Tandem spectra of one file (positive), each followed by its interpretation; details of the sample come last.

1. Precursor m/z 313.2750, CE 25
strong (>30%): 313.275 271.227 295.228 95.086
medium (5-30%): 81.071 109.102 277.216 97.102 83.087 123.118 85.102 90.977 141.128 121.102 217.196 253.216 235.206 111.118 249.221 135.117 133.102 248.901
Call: Composition C19H37O3+; not identified further. May be an in-source fragment. (p = 0.99) The spectrum may be mixed. tR 5.1 min.

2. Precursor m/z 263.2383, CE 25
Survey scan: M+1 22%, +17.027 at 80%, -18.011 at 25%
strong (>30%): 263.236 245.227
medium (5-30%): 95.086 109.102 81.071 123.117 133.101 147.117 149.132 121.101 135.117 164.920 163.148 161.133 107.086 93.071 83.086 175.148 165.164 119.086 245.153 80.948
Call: By mass alone: 109.102 C8H13+, 95.086 C7H11+, 81.071 C6H9+. tR 5.1 min.

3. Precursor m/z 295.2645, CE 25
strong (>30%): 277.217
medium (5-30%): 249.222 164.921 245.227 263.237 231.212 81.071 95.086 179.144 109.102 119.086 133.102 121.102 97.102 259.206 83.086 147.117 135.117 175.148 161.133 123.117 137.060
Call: Best ion formula, uncertain: C19H35O2+. The spectrum may be mixed. tR 5.1 min.

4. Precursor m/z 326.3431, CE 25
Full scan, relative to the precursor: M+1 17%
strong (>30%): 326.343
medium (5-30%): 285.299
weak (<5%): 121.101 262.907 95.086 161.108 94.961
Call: Best ion formula, uncertain: C21H44NO+. This scan alone may not settle the call. tR 5.1 min.

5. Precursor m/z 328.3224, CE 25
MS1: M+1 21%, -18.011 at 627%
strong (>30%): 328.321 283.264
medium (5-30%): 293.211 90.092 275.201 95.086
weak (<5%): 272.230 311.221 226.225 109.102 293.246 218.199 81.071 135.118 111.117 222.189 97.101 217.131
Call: By mass alone: 109.102 C8H13+, 95.086 C7H11+, 90.092 C4H12NO+. tR 5.1 min.

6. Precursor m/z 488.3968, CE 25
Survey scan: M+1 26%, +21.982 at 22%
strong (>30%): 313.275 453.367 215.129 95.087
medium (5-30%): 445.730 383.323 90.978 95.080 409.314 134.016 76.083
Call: Composition C27H54NO6+; not identified further. This scan alone may not settle the call. tR 5.1 min.

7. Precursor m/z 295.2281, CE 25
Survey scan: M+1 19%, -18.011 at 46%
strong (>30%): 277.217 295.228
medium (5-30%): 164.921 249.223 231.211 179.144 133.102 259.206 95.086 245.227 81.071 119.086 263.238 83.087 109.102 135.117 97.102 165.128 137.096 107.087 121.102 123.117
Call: Mass differences fit CH2O2 to 249.223. Composition C18H31O3+; not identified further. tR 5.1 min.

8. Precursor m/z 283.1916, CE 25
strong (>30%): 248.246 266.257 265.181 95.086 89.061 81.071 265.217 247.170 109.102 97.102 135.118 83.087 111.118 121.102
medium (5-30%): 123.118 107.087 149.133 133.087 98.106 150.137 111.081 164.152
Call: Mass differences fit H2O to 265.181. Best ion formula, uncertain: C16H27O4+. (p = 0.69) The spectrum may be mixed. tR 5.1 min.

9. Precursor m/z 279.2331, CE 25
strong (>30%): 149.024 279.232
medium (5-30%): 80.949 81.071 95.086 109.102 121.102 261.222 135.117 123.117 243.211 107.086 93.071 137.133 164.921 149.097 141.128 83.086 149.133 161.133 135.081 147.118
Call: Composition C18H31O2+; not identified further. The spectrum may be mixed. tR 5.1 min.

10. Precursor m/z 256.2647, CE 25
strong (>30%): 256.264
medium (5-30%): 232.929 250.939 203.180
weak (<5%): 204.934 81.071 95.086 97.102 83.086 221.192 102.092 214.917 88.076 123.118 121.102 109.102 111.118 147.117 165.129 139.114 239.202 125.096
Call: Best ion formula, uncertain: C16H34NO+. This scan alone may not settle the call. The spectrum may be mixed. tR 5.2 min.

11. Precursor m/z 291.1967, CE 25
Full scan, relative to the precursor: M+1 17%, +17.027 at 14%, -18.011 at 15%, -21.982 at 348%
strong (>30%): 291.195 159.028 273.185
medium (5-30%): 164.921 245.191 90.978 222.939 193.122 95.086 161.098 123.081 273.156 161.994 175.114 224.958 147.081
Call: Mass differences fit CH2O2 to 245.191. By mass alone: 95.086 C7H11+. tR 5.2 min.

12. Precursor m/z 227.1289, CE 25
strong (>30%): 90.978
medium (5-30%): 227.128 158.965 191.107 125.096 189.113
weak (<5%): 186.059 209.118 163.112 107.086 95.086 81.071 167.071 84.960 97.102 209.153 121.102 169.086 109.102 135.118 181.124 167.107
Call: Best ion formula, uncertain: C12H19O4+. May be an in-source fragment. Some main peaks are unassigned, so the spectrum may be mixed. The spectrum may be mixed. tR 5.2 min.

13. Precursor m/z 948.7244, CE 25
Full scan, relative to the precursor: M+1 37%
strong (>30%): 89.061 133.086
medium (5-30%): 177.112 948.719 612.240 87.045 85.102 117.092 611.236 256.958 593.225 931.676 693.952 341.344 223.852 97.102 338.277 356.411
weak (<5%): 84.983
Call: Likely formula C48H98O16 ([M+NH4]+, ion C48H102NO16+). (p = 0.86). tR 5.2 min.
Candidates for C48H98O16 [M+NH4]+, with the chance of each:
  CCCCCCCCCCCCCCCCCCOCCOCCOCCOCCOCCOCCOCCOCCOCCOCCOCCOCCOCCOCCOCCO, p=48%
  other, p=52%

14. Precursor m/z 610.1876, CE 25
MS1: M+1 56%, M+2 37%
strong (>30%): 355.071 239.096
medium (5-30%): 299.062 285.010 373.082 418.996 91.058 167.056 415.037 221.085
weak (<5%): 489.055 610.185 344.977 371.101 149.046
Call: Likely siloxane background ion. (p = 0.95). tR 5.2 min.

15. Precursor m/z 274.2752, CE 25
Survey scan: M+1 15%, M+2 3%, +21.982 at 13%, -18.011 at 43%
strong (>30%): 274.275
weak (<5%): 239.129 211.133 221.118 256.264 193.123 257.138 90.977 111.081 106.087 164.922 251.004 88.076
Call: Best ion formula, uncertain: C16H36NO2+. tR 5.2 min.

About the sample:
MS platform: Thermo Q Exactive Plus Orbitrap
Method: positive mode, reversed phase C18
Run type: pooled QC
Sample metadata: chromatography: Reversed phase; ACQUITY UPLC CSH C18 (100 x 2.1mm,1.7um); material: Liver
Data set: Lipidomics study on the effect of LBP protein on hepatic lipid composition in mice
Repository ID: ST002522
